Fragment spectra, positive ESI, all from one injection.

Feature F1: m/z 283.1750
87.0436 = 2.5 | 89.0593 = 100.0 (C4H9O2+ (*CCOCCO)) | 107.0699 = 6.5 (C4H11O3+ (*OCCOCCO)) | 133.0856 = 36.7 (C6H13O3+ (*CCOCCOCCO)) | 177.1122 = 3.8 | 265.1255 = 3.2
Identity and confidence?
Likely Hexaethylene glycol, OCCOCCOCCOCCOCCOCCO (C12H26O7, [M+H]+). Estimated probability 0.83. Elutes at 218 s.
Ranked candidates for C12H26O7 [M+H]+: Hexaethylene glycol, OCCOCCOCCOCCOCCOCCO, p=83% | something else, p=17%

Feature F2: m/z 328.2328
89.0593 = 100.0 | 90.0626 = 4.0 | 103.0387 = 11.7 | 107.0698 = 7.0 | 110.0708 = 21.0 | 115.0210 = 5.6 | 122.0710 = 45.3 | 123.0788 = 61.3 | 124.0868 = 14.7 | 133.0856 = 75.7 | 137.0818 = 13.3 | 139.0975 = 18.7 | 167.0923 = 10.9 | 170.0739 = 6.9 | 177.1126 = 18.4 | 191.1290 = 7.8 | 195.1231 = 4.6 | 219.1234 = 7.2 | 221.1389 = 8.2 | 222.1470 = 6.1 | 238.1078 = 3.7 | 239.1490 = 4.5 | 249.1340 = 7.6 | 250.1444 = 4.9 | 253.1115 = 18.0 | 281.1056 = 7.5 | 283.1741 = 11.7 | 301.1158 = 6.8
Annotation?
Losses from the precursor: C2H7N to 283.1741. By mass alone: 167.0923 C7H11N4O+, 139.0975 C6H11N4+, 137.0818 C6H9N4+, 124.0868 C6H10N3+, 122.0710 C6H8N3+, 110.0708 C5H8N3+, 107.0698 C4H11O3+, 103.0387 C4H7O3+, 89.0593 C4H9O2+. Commonly read as 110.0708 (histidine immonium), 89.0593 (polyethylene glycol unit), though other structures fit. Elutes at 220 s.

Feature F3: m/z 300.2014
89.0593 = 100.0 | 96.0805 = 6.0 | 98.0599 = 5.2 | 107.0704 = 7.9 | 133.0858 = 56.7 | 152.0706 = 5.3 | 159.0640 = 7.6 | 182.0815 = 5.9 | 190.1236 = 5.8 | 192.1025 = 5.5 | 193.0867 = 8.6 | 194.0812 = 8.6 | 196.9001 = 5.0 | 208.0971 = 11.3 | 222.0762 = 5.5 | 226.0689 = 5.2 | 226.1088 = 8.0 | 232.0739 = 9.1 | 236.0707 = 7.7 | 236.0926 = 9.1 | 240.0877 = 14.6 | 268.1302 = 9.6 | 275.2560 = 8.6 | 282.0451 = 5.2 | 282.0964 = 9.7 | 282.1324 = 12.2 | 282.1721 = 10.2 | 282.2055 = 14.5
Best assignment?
By mass alone: 107.0704 C4H11O3+, 98.0599 C5H8NO+, 96.0805 C6H10N+, 89.0593 C4H9O2+. Commonly read as 89.0593 (polyethylene glycol unit), though other structures fit. Elutes at 224 s.

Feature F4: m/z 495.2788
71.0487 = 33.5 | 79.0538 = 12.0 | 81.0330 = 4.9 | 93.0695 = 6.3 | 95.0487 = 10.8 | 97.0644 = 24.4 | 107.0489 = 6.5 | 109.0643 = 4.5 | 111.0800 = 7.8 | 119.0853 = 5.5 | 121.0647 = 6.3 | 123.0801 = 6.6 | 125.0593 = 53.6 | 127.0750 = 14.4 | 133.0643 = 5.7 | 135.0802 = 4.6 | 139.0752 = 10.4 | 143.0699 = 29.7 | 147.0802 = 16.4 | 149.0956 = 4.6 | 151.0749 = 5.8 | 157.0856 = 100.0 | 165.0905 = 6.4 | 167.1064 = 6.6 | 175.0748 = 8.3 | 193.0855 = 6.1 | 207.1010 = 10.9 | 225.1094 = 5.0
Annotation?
Formula candidates: C23H43O11+ 0.54. If right, neutral C23H42O11, [M+H]+. Under C23H43O11+: peaks explained: 207.1010 C12H15O3+, 193.0855 C11H13O3+, 175.0748 C11H11O2+, 167.1064 C10H15O2+, 165.0905 C10H13O2+, 157.0856 C8H13O3+, 151.0749 C9H11O2+, 149.0956 C10H13O+, 147.0802 C10H11O+, 143.0699 C7H11O3+, 139.0752 C8H11O2+, 135.0802 C9H11O+, 133.0643 C9H9O+, 127.0750 C7H11O2+, 125.0593 C7H9O2+, 123.0801 C8H11O+, 121.0647 C8H9O+, 119.0853 C9H11+, 111.0800 C7H11O+, 109.0643 C7H9O+, 107.0489 C7H7O+, 97.0644 C6H9O+, 95.0487 C6H7O+, 93.0695 C7H9+, 81.0330 C5H5O+, 79.0538 C6H7+, 71.0487 C4H7O+. Elutes at 225 s.

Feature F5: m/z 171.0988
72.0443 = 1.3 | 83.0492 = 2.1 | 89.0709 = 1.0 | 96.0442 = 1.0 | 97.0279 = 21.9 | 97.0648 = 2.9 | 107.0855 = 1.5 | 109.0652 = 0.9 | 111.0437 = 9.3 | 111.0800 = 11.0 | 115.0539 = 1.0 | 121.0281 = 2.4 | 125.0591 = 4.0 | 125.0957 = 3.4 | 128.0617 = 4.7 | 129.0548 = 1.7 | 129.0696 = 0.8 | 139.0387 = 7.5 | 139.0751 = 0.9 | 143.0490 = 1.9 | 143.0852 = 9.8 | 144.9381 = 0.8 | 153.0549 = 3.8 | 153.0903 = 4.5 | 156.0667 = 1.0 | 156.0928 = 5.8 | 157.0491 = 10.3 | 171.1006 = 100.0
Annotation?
By mass alone: 125.0591 C7H9O2+, 111.0437 C6H7O2+, 97.0648 C6H9O+, 97.0279 C5H5O2+. Elutes at 227 s.

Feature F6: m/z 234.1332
72.0441 = 2.4 | 85.0644 = 5.0 (C5H9O+) | 87.0437 = 3.2 | 88.0389 = 8.4 (C3H6NO2+) | 90.0546 = 6.6 (C3H8NO2+) | 95.0487 = 2.1 | 103.0751 = 5.7 (C5H11O2+) | 104.0703 = 100.0 (C4H10NO2+) | 113.0594 = 2.0 | 116.0340 = 6.3 (C4H6NO3+) | 124.0754 = 6.9 (C7H10NO+) | 130.0496 = 8.6 (C5H8NO3+) | 131.0700 = 2.7 | 142.0860 = 4.4 (C7H12NO2+ (C3H8O3 lost)) | 160.0965 = 3.2 | 166.0858 = 2.7 | 174.1123 = 2.7 | 184.0965 = 12.3 (C9H14NO3+ (CH6O2 lost)) | 198.1122 = 9.0 (C10H16NO3+ (2 H2O lost)) | 202.1071 = 12.3 (C9H16NO4+ (CH4O lost)) | 206.0445 = 4.2 | 216.1225 = 18.1 (C10H18NO4+ (H2O lost)) | 234.1321 = 5.7 (precursor)
Annotation?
Tentatively Methyl pantothenate, COC(=O)CCNC(=O)C(O)C(C)(C)CO (C10H19NO5, [M+H]+). Estimated probability 0.64. Elutes at 228 s.
Ranked candidates for C10H19NO5 [M+H]+: Methyl pantothenate, COC(=O)CCNC(=O)C(O)C(C)(C)CO, p=64% | something else, p=36%

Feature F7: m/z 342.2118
87.0437 = 30.0 (C4H7O2+) | 89.0594 = 64.5 (C4H9O2+) | 103.0387 = 100.0 (C4H7O3+) | 103.0749 = 9.6 (C5H11O2+) | 107.0701 = 6.8 (C4H11O3+) | 121.0848 = 3.4 | 122.0711 = 14.0 | 123.0791 = 9.9 | 131.0701 = 31.4 (C6H11O3+) | 133.0858 = 44.1 (C6H13O3+) | 147.0650 = 10.1 (C6H11O4+) | 151.0956 = 3.1 | 163.0963 = 9.6 (C7H15O4+) | 165.1111 = 4.5 (C7H17O4+) | 175.0964 = 18.3 (C8H15O4+) | 177.1121 = 15.8 (C8H17O4+) | 191.0904 = 3.8 | 193.1061 = 3.4 | 195.1222 = 3.7 | 251.1478 = 3.6 | 268.1532 = 6.4 | 269.1593 = 5.3 (C11H25O7+ (C3H7NO lost)) | 278.1008 = 3.1 | 296.0951 = 4.1 | 297.1515 = 4.1 | 314.1068 = 12.8 | 324.1411 = 4.8 | 324.1782 = 4.7
Which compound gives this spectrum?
[M+NH4]+ of C14H28O8; a weak lead is CCOC(=O)COCCOCCOCCOCCOCCO or something close to it. Estimated probability 0.51. Elutes at 231 s.
Ranked candidates for C14H28O8 [M+NH4]+: CCOC(=O)COCCOCCOCCOCCOCCO, p=42% | something else, p=58%

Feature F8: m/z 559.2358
110.0709 = 3.8 | 115.0209 = 12.0 (C5H7OS+) | 122.0711 = 100.0 (C6H8N3+) | 123.0797 = 6.0 (C8H11O+) | 124.0869 = 5.7 (C6H10N3+) | 139.0978 = 5.7 (C6H11N4+) | 147.0585 = 6.5 (C5H11N2OS+) | 149.0737 = 45.2 (C5H13N2OS+) | 167.0925 = 15.5 (C7H11N4O+) | 249.1340 = 3.5 | 253.1114 = 13.0 (C11H17N4OS+) | 261.1263 = 8.9 | 263.0882 = 19.0 | 270.1379 = 39.6 (C11H20N5OS+) | 281.1063 = 9.0 | 283.1218 = 3.7 | 308.1095 = 5.0 (C11H22N3O3S2+) | 315.0940 = 9.5 (C12H19N4O2S2+) | 358.1357 = 12.1 (C14H24N5O2S2+) | 382.1891 = 4.9 (C17H28N5O3S+) | 400.1990 = 5.4 | 411.1626 = 8.7 (C17H27N6O2S2+) | 412.1466 = 28.1 (C17H26N5O3S2+) | 420.1623 = 3.4 | 429.1730 = 51.8 (C17H29N6O3S2+) | 430.1765 = 3.9 | 541.2253 = 4.5 (C23H37N6O5S2+ (H2O lost)) | 559.2374 = 8.8 (precursor)
What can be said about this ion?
C23H39N6O6S2+; most likely C23H38N6O6S2 as [M+H]+. No structure assigned. Estimated probability 0.83. Elutes at 234 s.
Ranked candidates for C23H38N6O6S2 [M+H]+: CC(=C(CCO)SSCCNC(=O)CCNC(=O)C(O)C(C)(C)CO)N(C=O)Cc1cnc(C)nc1N (in silico), p=10% | something else, p=90%

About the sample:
Organism: Ostreopsis
MS platform: LTQ Orbitrap Elite
Sample: extract: PPL solid phase extraction at pH 2; material: culture supernatant
Study: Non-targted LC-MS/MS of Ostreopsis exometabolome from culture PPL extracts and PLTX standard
